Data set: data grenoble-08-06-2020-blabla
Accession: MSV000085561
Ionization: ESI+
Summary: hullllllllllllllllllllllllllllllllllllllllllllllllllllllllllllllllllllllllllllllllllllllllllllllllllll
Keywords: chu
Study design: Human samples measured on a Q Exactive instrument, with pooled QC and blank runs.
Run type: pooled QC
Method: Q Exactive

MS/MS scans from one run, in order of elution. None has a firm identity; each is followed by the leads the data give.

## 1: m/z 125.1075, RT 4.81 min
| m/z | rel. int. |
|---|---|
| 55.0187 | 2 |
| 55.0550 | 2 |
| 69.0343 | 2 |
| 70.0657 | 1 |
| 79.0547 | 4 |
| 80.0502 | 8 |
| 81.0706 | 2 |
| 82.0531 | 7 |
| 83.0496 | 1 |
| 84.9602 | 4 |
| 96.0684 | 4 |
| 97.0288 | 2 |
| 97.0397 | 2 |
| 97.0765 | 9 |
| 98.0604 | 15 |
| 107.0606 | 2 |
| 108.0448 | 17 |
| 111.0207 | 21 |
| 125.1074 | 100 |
The ion is C7H13N2+. May be an in-source fragment.

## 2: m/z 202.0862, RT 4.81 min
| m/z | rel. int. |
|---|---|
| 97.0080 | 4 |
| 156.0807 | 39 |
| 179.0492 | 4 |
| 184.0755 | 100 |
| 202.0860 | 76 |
Losses from the precursor: H2O to 184.0755, CH2O2 to 156.0807. No confident formula. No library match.

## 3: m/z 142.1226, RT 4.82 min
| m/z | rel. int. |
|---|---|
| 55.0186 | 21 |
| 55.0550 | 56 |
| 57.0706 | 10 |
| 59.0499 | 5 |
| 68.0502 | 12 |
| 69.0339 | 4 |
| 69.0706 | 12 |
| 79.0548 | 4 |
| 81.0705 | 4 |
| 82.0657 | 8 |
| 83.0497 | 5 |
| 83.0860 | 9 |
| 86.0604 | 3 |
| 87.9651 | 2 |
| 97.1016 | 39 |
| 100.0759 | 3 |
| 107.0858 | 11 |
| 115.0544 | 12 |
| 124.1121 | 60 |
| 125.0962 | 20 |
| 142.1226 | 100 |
Likely Pregabalin, CC(C)CC(CN)CC(=O)O (C8H17NO2, [M+H-H2O]+). Likely class: Carboxylic acids and derivatives. Estimated probability 0.74.
Ranked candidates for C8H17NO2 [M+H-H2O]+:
- 0.74 Pregabalin, CC(C)CC(CN)CC(=O)O
- 0.11 2-(2-aminoethyl)hexanoic acid, CCCCC(CCN)C(=O)O
- 0.08 2-(2-aminoethyl)-4-methylpentanoic acid, CC(C)CC(CCN)C(=O)O
- 0.07 not listed
Peak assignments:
- 55.0186 = C3H3O+ (loss of C5H13N)
- 55.0550 = C4H7+ (loss of C4H9NO)
- 57.0706 = C4H9+ (piece *CC(C)C)
- 59.0499 = C3H7O+ (loss of C5H9N)
- 68.0502 = C4H6N+ (loss of C4H10O)
- 69.0339 = C4H5O+ (loss of C4H11N)
- 69.0706 = C5H9+ (loss of C3H7NO)
- 79.0548 = C6H7+ (loss of C2H9NO)
- 81.0705 = C6H9+ (loss of C2H7NO)
- 82.0657 = C5H8N+ (loss of C3H8O)
- 83.0497 = C5H7O+ (loss of C3H9N)
- 83.0860 = C6H11+ (loss of C2H5NO)
- 86.0604 = C4H8NO+ (loss of C4H8)
- 97.1016 = C7H13+ (loss of CH3NO)
- 100.0759 = C5H10NO+ (loss of C3H6)
- 107.0858 = C8H11+ (loss of H2O + NH3)
- 124.1121 = C8H14N+ (loss of H2O)
- 125.0962 = C8H13O+ (loss of NH3)
- 142.1226 = C8H16NO+ precursor

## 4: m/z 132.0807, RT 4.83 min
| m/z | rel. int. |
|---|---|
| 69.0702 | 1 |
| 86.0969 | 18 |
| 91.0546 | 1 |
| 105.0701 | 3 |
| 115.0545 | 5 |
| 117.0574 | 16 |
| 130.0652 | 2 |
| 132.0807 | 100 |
The ion is C9H10N+. Likely class: Indoles and derivatives. Estimated probability 1.00.
Peak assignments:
- 91.0546 = C7H7+ (loss of C2H3N)
- 105.0701 = C8H9+ (loss of HCN)
- 115.0545 = C9H7+ (loss of NH3)
- 117.0574 = C8H7N+•
- 132.0807 = C9H10N+ precursor

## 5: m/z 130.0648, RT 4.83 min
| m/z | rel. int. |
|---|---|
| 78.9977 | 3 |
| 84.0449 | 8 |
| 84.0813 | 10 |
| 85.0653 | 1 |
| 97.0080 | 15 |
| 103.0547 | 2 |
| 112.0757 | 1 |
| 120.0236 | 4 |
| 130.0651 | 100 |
The ion is C9H8N+.

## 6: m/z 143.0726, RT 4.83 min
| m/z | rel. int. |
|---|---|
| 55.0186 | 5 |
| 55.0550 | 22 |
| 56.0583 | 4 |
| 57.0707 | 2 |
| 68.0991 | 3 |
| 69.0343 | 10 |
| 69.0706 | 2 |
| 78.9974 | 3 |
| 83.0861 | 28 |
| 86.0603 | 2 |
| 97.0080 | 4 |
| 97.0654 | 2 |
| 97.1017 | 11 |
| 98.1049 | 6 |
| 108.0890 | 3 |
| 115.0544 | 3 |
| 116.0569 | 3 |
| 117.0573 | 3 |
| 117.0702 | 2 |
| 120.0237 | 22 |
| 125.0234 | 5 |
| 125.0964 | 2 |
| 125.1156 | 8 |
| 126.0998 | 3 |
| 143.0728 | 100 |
By mass alone: 115.0544 C9H7+, 97.0654 C6H9O+, 83.0861 C6H11+. No confident formula. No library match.

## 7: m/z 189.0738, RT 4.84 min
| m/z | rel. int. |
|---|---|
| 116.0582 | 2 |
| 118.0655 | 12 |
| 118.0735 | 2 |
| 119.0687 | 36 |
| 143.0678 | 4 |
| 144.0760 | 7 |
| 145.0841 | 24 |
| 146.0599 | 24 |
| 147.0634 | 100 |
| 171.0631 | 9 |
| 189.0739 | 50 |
Reads as siloxane background ion. Estimated probability 0.95.

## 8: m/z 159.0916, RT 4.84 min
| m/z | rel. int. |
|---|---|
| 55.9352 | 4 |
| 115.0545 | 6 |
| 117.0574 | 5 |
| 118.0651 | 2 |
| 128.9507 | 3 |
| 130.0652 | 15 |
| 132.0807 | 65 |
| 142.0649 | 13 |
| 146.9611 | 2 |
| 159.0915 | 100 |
Likely formula C10H10N2 ([M+H]+, ion C10H11N2+). Estimated probability 0.81.
Ranked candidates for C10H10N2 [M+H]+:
- 0.15 1,2,3,4-tetrahydropyrrolo[2,3-b]indole, c1ccc2c3c([nH]c2c1)NCC3
- 0.85 not listed
Peak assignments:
- 115.0545 = C9H7+ (loss of CH4N2)
- 130.0652 = C9H8N+ (loss of CH3N)
- 132.0807 = C9H10N+ (loss of HCN)
- 142.0649 = C10H8N+ (loss of NH3)
- 159.0915 = C10H11N2+ precursor

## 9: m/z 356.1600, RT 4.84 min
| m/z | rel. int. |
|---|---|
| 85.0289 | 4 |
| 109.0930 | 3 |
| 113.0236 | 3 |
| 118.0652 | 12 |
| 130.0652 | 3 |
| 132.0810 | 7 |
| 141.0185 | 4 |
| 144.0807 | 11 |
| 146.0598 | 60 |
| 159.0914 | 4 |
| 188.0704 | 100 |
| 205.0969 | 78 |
Tentative composition C19H22N3O4+. Estimated probability 0.77.
Ranked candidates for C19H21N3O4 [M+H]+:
- 0.20 Cc1noc(C)c1CCC(=O)NC(Cc1c[nH]c2ccccc12)C(=O)O
- 0.04 Cc1ncc(CO)c(CNC(Cc2c[nH]c3ccccc23)C(=O)O)c1O
- 0.76 not listed
Peak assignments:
- 85.0289 = C4H5O2+
- 118.0652 = C8H8N+
- 132.0810 = C9H10N+
- 141.0185 = C6H5O4+
- 144.0807 = C10H10N+
- 146.0598 = C9H8NO+
- 159.0914 = C10H11N2+ (loss of C9H11NO4)
- 188.0704 = C11H10NO2+ (loss of C8H12N2O2)
- 205.0969 = C11H13N2O2+ (loss of C8H9NO2)

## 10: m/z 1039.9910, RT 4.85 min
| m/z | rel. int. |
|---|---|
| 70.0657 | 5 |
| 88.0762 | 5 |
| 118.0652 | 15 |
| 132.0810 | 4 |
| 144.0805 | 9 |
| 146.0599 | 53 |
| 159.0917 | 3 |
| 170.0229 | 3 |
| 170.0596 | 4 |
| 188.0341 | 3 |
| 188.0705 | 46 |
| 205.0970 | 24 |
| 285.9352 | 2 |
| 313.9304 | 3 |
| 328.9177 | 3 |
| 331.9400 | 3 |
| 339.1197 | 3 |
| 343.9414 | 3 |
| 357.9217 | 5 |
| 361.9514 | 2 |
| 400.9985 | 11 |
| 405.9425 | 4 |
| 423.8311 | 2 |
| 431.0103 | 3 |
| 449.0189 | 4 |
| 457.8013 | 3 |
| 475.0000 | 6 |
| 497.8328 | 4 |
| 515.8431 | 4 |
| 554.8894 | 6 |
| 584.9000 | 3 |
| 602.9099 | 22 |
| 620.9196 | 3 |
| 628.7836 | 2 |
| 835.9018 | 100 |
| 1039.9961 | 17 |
By mass alone: 118.0652 C8H8N+, 70.0657 C4H8N+. No confident formula. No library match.

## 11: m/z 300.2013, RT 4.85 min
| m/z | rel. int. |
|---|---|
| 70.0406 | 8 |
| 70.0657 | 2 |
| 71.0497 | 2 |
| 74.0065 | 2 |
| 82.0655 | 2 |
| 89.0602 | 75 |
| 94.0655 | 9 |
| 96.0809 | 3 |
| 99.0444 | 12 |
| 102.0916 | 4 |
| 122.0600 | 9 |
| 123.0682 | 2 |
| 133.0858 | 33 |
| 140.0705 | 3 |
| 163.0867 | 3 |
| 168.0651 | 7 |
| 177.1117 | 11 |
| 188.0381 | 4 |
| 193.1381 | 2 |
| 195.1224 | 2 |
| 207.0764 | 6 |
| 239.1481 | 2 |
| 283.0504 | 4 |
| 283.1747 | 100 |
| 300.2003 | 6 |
The ion is C12H30NO7+. Likely class: Organooxygen compounds. Estimated probability 1.00.
Peak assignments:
- 89.0602 = C4H9O2+
- 99.0444 = C5H7O2+
- 133.0858 = C6H13O3+ (loss of C6H17NO4)
- 300.2003 = C12H30NO7+ precursor

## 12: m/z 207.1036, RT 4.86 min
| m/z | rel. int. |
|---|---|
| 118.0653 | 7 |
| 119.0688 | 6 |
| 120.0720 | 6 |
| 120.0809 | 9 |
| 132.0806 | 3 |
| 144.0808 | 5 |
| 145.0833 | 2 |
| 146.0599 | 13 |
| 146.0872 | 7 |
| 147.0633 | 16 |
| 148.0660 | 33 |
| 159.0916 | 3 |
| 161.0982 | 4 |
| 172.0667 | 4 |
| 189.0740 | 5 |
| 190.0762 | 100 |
The ion is C11H13N2O2+. The selected precursor is its M+2 isotope peak.

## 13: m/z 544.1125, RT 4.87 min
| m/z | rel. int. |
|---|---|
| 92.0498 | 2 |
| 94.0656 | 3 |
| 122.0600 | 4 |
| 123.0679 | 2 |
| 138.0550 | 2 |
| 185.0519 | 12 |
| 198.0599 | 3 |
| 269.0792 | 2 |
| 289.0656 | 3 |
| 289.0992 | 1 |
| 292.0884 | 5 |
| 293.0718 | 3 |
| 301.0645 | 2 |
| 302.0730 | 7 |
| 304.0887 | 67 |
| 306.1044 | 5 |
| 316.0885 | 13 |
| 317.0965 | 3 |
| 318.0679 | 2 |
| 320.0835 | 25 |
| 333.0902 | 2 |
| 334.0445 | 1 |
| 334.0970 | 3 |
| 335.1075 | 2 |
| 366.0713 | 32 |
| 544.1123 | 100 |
By mass alone: 122.0600 C7H8NO+. No confident formula. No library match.

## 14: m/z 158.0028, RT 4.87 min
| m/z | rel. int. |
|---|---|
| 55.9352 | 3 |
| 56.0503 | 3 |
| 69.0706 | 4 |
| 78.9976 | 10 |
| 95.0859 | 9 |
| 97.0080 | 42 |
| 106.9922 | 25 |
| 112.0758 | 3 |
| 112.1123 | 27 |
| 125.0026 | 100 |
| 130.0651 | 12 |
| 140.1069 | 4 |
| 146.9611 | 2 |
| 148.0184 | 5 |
No confident formula. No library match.

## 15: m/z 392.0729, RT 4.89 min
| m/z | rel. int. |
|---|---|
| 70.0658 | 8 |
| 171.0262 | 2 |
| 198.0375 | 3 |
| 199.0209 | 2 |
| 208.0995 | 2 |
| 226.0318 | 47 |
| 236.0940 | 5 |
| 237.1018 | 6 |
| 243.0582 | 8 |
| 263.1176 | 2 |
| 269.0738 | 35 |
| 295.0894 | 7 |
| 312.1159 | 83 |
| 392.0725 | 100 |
Likely formula C17H17N3O4S2 ([M+H]+, ion C17H18N3O4S2+).
